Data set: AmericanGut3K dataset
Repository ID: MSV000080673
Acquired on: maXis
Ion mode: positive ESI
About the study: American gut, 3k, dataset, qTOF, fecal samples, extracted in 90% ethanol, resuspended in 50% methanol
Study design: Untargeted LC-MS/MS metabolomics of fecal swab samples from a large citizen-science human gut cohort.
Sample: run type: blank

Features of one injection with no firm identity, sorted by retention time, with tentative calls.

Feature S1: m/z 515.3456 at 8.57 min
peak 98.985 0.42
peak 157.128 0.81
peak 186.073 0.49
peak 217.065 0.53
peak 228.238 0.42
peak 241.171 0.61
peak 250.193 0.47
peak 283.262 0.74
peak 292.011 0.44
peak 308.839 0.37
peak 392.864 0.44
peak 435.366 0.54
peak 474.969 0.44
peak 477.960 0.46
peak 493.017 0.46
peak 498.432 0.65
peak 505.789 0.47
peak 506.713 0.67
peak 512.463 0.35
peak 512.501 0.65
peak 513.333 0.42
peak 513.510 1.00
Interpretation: Best ion formula, uncertain: C26H53NaO6P+. Another ion of the same compound would help confirm this.

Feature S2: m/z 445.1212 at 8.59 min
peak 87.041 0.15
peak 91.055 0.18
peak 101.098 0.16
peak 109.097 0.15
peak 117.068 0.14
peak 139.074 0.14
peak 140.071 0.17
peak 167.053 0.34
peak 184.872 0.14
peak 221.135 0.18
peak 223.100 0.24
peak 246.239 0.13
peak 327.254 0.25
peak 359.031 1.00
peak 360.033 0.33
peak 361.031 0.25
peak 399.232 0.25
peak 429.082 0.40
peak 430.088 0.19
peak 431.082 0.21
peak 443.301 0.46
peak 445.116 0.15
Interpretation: Best ion formula, uncertain: C20H26KN2O5S+. A better scan would help confirm this.

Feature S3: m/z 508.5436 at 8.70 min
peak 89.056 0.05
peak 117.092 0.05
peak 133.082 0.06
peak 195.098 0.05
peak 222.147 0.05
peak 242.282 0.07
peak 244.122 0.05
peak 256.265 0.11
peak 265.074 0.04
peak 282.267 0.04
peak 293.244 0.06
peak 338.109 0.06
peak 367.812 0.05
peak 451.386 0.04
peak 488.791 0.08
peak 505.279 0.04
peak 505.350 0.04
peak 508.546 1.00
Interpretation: Best ion formula, uncertain: C34H70NO+. A better scan would help confirm this.

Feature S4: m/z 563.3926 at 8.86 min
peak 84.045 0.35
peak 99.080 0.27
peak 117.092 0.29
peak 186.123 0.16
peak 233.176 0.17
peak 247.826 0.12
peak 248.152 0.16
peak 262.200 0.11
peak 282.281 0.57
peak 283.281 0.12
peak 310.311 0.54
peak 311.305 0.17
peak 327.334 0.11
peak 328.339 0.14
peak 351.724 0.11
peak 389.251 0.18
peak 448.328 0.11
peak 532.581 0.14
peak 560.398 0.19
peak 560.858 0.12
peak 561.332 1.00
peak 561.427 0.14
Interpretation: Best ion formula, uncertain: C33H55O7+. A better scan would help confirm this. Much of the strong signal is not assigned to this ion.

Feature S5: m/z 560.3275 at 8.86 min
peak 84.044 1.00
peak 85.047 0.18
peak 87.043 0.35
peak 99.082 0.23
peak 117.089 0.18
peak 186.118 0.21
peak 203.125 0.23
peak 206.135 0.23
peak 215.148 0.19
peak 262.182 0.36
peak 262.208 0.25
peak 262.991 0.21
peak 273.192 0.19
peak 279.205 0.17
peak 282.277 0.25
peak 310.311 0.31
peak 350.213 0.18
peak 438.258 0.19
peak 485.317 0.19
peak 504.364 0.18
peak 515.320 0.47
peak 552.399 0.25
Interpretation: Small ions: 87.043 C4H7O2+, 84.044 C4H6NO+. No formula scored well. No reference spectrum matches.

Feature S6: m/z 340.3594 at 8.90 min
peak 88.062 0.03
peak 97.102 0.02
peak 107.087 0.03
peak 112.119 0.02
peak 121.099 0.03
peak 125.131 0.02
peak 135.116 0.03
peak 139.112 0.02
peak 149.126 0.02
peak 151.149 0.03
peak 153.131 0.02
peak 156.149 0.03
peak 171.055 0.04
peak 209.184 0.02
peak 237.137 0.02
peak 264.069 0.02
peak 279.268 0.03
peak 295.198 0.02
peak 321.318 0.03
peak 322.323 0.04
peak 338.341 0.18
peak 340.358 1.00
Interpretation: Best ion formula, uncertain: C22H46NO+. A better scan would help confirm this.

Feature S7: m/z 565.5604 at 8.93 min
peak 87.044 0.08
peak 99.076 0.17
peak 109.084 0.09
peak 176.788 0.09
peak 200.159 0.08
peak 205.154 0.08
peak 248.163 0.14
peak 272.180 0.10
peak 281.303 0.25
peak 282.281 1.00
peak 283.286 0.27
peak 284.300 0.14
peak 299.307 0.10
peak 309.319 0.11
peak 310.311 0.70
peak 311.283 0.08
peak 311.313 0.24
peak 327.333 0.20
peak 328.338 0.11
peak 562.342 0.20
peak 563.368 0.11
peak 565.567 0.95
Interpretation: Small ions: 87.044 C4H7O2+. No formula scored well. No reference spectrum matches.

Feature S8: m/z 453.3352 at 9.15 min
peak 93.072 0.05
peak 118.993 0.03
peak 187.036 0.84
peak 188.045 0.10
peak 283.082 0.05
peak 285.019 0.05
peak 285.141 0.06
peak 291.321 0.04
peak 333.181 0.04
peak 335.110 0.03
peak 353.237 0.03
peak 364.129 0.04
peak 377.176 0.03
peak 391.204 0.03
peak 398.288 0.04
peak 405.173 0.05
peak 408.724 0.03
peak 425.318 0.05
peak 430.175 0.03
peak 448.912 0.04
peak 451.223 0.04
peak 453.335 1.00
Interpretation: Best ion formula, uncertain: C30H45O3+. A better scan would help confirm this.

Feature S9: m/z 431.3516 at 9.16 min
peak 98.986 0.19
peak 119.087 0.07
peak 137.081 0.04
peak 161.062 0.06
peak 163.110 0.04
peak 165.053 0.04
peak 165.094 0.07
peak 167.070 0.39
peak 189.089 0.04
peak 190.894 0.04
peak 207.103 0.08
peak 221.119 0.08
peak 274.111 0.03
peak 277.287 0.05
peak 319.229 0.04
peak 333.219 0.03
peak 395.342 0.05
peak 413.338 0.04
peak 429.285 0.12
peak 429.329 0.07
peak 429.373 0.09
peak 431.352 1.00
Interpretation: Ion formula C28H47O3+; adduct and structure open. A better scan would help confirm this.

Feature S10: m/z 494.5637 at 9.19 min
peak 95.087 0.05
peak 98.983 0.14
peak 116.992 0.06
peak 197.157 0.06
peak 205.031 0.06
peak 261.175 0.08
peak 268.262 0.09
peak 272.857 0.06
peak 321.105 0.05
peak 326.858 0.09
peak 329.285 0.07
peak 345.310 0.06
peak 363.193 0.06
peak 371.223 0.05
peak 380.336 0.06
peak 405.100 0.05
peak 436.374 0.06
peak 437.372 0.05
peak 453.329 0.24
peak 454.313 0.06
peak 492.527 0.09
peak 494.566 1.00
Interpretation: Best ion formula, uncertain: C34H72N+. A better scan would help confirm this.

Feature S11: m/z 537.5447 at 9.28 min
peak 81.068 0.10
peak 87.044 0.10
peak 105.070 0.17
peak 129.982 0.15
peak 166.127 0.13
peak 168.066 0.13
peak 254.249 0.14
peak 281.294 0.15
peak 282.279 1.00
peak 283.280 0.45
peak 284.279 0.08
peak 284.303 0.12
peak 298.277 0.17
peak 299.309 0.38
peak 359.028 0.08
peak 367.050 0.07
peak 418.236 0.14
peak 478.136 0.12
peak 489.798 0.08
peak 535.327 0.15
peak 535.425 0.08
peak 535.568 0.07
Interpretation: Small ions: 168.066 C8H10NO3+, 105.070 C8H9+, 87.044 C4H7O2+. No formula scored well. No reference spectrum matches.

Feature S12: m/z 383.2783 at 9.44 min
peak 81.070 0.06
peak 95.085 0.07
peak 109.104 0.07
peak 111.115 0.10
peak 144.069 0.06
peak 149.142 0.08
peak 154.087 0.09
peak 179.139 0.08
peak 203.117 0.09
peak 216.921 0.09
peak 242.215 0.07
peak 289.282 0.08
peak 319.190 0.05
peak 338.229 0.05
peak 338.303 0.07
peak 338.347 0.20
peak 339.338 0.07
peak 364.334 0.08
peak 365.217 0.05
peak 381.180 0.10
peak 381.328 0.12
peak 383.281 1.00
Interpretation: Best ion formula, uncertain: C22H39O5+. A better scan would help confirm this.

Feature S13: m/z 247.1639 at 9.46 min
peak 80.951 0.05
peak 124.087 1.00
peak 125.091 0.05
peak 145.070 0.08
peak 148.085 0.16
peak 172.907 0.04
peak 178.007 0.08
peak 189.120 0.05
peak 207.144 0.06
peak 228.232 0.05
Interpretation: Best ion formula, uncertain: C11H23N2O4+. A better scan would help confirm this. Confidence 0.75.

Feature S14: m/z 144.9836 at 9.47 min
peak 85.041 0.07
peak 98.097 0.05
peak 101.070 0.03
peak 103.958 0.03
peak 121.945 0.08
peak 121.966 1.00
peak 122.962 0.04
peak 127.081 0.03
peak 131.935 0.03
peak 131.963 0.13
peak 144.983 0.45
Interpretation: Best ion formula, uncertain: C5H2N2NaS+. A better scan would help confirm this. Much of the strong signal is not assigned to this ion.

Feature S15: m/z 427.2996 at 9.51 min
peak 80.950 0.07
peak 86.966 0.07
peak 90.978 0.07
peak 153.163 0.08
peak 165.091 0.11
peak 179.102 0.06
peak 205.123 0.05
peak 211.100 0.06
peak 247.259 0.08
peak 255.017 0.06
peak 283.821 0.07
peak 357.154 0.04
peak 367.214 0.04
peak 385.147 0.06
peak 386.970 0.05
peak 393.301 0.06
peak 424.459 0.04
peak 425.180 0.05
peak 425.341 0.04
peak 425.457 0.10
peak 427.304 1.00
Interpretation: Best ion formula, uncertain: C22H44NaO6+. A better scan would help confirm this.

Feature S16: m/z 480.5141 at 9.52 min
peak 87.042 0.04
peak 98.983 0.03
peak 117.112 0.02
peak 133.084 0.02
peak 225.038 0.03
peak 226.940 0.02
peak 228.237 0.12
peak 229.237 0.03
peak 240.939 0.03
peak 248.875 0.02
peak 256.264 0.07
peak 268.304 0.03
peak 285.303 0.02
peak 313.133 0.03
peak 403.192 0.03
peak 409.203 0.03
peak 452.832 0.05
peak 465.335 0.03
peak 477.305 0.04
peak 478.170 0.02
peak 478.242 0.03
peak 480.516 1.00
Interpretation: Best ion formula, uncertain: C32H66NO+.

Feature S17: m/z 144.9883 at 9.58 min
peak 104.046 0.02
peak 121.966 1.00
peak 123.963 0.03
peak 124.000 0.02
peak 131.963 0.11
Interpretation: Reads as inorganic or metal-containing ion. Confidence 0.80.

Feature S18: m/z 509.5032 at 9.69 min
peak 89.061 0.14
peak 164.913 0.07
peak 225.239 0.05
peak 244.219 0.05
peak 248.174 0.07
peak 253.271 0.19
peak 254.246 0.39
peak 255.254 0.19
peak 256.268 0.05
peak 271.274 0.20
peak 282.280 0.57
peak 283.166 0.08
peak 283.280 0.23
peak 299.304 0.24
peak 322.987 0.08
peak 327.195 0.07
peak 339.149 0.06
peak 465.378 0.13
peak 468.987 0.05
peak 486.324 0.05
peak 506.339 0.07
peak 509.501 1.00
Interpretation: [M+H]+ of C32H64N2O2; a weak lead is N-[2-(tetradecanoylamino)ethyl]hexadecanamide, CCCCCCCCCCCCCCCC(=O)NCCNC(=O)CCCCCCCCCCCCC or something close to it. A better scan would help confirm this. Confidence 0.60.
Peaks: 509.501 C32H65N2O2+ (precursor) | 299.304 C18H39N2O+ | 282.280 C18H36NO+ | 271.274 C16H35N2O+ | 254.246 C16H32NO+
Ranked candidates for C32H64N2O2 [M+H]+: N-[2-(tetradecanoylamino)ethyl]hexadecanamide, CCCCCCCCCCCCCCCC(=O)NCCNC(=O)CCCCCCCCCCCCC, p=0.60 | none of these, p=0.40

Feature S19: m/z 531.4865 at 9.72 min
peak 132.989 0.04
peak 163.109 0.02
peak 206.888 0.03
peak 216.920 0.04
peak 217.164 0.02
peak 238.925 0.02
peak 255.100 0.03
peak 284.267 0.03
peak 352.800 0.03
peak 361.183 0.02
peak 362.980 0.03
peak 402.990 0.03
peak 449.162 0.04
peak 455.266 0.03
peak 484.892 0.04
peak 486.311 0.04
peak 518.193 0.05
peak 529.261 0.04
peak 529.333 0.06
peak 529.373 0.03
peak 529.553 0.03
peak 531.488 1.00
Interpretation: Best ion formula, uncertain: C32H64N2NaO2+. Another ion of the same compound would help confirm this.

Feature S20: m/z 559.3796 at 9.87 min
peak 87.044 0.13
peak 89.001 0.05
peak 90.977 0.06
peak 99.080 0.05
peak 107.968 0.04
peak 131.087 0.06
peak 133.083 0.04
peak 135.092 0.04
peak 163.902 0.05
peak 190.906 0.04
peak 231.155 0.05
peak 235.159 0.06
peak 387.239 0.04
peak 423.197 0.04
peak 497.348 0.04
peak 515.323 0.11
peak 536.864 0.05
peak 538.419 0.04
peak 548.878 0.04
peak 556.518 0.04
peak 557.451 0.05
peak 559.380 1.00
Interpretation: Small ions: 135.092 C8H11N2+, 87.044 C4H7O2+. No formula scored well. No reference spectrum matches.

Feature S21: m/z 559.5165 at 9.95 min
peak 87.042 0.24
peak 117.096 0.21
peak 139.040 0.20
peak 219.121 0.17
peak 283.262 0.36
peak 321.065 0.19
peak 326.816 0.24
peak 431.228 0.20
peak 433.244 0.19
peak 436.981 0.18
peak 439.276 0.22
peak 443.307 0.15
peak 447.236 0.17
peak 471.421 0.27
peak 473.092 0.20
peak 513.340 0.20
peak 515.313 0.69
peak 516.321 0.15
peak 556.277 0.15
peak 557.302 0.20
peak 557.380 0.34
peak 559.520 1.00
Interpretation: Ion formula C34H68N2NaO2+; adduct and structure open. Another ion of the same compound would help confirm this.

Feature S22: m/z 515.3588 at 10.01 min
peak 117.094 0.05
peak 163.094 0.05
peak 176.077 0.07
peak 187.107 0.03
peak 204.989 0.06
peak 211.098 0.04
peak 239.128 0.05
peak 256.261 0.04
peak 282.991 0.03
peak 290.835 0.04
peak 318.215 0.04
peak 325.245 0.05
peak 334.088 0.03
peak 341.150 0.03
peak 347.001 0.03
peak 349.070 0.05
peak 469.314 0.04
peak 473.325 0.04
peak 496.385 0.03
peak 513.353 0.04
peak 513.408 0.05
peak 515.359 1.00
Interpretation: Best ion formula, uncertain: C28H51O8+. A better scan would help confirm this.
